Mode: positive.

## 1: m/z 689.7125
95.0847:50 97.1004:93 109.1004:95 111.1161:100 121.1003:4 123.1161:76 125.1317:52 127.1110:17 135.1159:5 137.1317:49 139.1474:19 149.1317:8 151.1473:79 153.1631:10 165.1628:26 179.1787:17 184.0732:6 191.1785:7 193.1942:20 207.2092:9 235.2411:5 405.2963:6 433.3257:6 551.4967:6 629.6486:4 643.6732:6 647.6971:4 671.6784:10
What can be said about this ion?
Candidate ion formulas, none certain: C47H93O2+ (95% of fragment height). The first would be C47H92O2 as [M+H]+. Assuming C47H93O2+: fragment formulas: 643.6732 C45H87O+, 235.2411 C17H31+, 207.2092 C15H27+, 193.1942 C14H25+, 191.1785 C14H23+, 179.1787 C13H23+, 165.1628 C12H21+, 153.1631 C11H21+, 151.1473 C11H19+, 149.1317 C11H17+, 139.1474 C10H19+, 137.1317 C10H17+, 135.1159 C10H15+, 127.1110 C8H15O+, 125.1317 C9H17+, 123.1161 C9H15+, 121.1003 C9H13+, 111.1161 C8H15+, 109.1004 C8H13+, 97.1004 C7H13+, 95.0847 C7H11+. Retention 4033 s.

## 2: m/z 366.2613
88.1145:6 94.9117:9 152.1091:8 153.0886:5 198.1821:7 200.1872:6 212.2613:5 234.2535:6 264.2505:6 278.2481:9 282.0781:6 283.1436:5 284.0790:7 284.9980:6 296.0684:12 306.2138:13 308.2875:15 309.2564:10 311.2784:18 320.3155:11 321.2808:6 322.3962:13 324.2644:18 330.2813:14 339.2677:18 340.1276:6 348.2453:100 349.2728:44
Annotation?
Ion formula probably C21H36NO4+. Retention 3989 s.

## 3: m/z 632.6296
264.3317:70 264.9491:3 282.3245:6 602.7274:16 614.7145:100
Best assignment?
The ion is C42H82NO2+. A better scan would help confirm this. Much of the strong signal is not assigned to this ion. Retention 3991 s.

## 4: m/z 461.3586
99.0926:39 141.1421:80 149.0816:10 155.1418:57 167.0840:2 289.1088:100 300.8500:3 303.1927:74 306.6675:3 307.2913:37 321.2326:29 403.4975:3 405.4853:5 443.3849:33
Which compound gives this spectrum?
The ion is C29H49O4+. A better scan would help confirm this. Much of the strong signal is not assigned to this ion. Retention 4041 s.

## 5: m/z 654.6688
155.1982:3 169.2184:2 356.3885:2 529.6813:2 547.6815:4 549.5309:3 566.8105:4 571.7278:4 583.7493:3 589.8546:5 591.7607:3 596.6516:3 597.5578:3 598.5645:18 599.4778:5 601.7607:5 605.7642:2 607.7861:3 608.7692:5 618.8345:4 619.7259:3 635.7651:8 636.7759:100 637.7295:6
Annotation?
Likely inorganic or metal-containing ion. Retention 4036 s.

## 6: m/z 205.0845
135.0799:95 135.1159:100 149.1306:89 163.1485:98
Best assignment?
Ion formula probably C12H13O3+. A better scan would help confirm this. Retention 3991 s.

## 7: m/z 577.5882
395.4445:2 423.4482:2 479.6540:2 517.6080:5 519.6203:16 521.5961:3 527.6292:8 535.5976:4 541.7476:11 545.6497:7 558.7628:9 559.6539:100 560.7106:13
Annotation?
Likely inorganic or metal-containing ion. Retention 4004 s.

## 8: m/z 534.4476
95.0846:66[C7H11+] 97.1004:68[C7H13+] 109.1005:98[C8H13+] 111.0794:19[C7H11O+] 111.1163:61[C8H15+] 121.1004:18[C9H13+] 123.1159:73[C9H15+] 137.1314:43[C10H17+] 163.1475:24[C12H19+] 165.1629:21[C12H21+] 170.0364:19 170.1527:20[C10H20NO+] 224.2359:47[C15H30N+] 252.2680:29[C17H34N+] 266.2457:70[C17H32NO+] 266.2832:75[C18H36N+] 268.2977:59[C18H38N+] 280.2979:41[C19H38N+] 294.3116:29 296.3296:100[C20H42N+] 308.3296:76[C21H42N+] 324.3595:27[C22H46N+] 350.3782:21 452.4427:39[C29H58NO2+ (loss of C4H2O2)] 476.4749:24 504.5527:64 506.5722:24 516.5574:60
What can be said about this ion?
Ion formula probably C33H60NO4+. Retention 4005 s.

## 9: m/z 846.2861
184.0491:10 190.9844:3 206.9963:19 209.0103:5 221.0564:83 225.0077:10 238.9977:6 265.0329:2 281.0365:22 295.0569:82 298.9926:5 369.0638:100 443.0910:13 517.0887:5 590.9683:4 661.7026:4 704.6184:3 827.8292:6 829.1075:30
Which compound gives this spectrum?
Likely siloxane background ion. A better scan would help confirm this. Retention 4044 s.

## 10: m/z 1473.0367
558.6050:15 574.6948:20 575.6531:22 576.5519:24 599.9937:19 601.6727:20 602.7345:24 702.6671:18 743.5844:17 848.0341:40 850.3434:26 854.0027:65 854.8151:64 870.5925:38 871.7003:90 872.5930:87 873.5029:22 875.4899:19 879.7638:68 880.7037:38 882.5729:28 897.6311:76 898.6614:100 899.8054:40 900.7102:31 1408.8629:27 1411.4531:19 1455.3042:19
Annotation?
Ion formula probably C81H150NO17P2+. The selected precursor is its M+2 isotope peak. Retention 4048 s.

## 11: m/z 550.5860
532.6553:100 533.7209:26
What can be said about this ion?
Ion formula probably C37H76NO+. A better scan would help confirm this. Retention 4027 s.

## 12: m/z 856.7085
184.0740:100[C12H10NO+] 592.4307:2 599.5335:3 600.5320:3 715.7466:20 837.9061:4 838.8972:11
Identity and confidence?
Likely the lipid PC O-42:2 (C50H98NO7P, [M+H]+). A better scan would help confirm this. Retention 4037 s.

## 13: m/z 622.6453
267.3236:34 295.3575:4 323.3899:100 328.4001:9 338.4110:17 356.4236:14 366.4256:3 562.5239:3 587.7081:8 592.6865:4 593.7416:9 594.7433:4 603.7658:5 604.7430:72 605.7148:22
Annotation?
The ion is C41H84NO2+. A better scan would help confirm this. Retention 3992 s.

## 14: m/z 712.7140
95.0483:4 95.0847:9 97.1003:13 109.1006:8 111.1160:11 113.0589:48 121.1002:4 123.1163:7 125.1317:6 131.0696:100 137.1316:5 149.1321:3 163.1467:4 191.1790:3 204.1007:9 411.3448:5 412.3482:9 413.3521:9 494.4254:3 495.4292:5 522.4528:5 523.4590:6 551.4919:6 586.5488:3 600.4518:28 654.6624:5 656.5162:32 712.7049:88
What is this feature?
Small ions: 137.1316 C10H17+, 131.0696 C6H11O3+, 125.1317 C9H17+, 123.1163 C9H15+, 113.0589 C6H9O2+, 111.1160 C8H15+, 109.1006 C8H13+, 97.1003 C7H13+, 95.0847 C7H11+. Retention 4032 s.

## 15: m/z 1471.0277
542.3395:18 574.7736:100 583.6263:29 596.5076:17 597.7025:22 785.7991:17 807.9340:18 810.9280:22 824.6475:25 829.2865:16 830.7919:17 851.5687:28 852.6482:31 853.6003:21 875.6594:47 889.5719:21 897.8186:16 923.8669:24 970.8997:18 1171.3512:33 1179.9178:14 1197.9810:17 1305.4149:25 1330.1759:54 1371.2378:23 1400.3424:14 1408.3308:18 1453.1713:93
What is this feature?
Ion formula probably C81H150NO17P2+. Much of the strong signal is not assigned to this ion. Retention 4048 s.

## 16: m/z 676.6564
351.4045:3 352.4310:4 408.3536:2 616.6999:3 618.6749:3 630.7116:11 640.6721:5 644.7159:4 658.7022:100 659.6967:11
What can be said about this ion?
The ion is C44H86NO3+. A better scan would help confirm this. Much of the strong signal is not assigned to this ion. Retention 3994 s.

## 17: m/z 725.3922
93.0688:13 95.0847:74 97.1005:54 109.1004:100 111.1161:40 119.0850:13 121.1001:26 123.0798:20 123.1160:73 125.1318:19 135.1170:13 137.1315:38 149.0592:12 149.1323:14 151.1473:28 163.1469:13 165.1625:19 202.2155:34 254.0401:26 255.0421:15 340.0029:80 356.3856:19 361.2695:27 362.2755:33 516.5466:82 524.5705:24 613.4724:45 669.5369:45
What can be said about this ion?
Small ions: 165.1625 C12H21+, 163.1469 C12H19+, 151.1473 C11H19+, 137.1315 C10H17+, 125.1318 C9H17+, 123.1160 C9H15+, 123.0798 C8H11O+, 121.1001 C9H13+, 119.0850 C9H11+, 111.1161 C8H15+, 109.1004 C8H13+, 97.1005 C7H13+, 95.0847 C7H11+, 93.0688 C7H9+. Retention 4050 s.

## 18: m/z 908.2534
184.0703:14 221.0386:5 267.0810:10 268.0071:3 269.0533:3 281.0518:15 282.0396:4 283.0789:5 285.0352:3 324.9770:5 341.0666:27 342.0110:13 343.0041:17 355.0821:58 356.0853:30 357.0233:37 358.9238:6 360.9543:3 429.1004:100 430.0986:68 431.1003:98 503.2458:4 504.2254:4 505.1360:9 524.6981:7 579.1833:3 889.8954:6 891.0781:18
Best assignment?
Likely siloxane background ion. A better scan would help confirm this. Retention 4039 s.

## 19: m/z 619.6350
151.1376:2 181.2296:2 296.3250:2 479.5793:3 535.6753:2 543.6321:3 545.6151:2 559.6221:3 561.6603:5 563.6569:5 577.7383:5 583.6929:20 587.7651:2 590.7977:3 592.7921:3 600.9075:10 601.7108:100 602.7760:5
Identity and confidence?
Likely inorganic or metal-containing ion. Retention 4045 s.

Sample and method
Sample origin: Homo sapiens
Instrument: LTQ Orbitrap Velos
Preparation in this study: MPLEx chloroform/methanol extraction, lipid (organic) phase analysed by LC-MS/MS on LTQ Orbitrap Velos, HSS T3 column, positive mode.
Sample: extract: MPLEx chloroform phase (lipids); material: primary human microvascular endothelial cells; treatment: mock infection; time: 24 h; method: lipidomics, positive mode, HSS T3 column, LTQ Orbitrap Velos
Project: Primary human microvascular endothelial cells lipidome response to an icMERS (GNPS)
